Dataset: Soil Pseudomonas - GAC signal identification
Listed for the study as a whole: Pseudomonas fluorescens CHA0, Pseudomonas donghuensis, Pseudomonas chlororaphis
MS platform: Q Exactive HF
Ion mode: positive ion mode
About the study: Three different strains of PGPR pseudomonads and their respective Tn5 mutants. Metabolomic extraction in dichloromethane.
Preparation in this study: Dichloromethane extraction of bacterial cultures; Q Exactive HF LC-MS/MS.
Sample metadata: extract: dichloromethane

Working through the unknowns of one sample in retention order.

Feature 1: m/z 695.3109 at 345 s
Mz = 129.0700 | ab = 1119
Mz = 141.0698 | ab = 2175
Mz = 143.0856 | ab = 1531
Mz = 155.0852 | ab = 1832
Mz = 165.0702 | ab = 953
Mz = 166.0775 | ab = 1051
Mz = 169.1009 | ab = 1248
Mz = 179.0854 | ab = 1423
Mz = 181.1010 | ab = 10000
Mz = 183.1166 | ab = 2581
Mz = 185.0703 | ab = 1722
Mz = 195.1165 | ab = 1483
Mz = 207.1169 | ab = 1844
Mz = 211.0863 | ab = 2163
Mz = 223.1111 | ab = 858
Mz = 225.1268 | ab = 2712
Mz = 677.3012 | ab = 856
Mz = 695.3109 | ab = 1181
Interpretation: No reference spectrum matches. No confident formula. By mass alone: 169.1009 C13H13+, 165.0702 C13H9+, 155.0852 C12H11+, 143.0856 C11H11+, 141.0698 C11H9+, 129.0700 C10H9+.

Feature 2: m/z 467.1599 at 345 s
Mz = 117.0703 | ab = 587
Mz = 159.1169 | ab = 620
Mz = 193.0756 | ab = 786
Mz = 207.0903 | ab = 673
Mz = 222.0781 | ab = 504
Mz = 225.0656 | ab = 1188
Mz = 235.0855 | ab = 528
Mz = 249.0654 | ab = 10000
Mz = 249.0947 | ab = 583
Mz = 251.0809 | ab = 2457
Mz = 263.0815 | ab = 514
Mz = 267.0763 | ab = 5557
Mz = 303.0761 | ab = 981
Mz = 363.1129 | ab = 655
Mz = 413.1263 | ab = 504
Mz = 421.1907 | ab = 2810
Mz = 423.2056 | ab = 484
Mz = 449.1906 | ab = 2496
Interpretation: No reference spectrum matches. No confident formula. By mass alone: 159.1169 C12H15+, 117.0703 C9H9+.

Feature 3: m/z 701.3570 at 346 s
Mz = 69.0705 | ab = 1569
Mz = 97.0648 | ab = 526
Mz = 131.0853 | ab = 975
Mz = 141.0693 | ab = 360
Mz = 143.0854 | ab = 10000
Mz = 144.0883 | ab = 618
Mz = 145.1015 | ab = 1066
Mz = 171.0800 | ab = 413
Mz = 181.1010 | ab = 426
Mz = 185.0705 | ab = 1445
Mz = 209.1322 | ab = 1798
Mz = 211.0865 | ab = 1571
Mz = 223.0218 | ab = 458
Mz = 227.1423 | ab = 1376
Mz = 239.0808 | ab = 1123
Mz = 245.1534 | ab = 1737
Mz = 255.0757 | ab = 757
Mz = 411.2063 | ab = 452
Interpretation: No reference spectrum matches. No confident formula. By mass alone: 145.1015 C11H13+, 143.0854 C11H11+, 131.0853 C10H11+, 97.0648 C6H9O+.
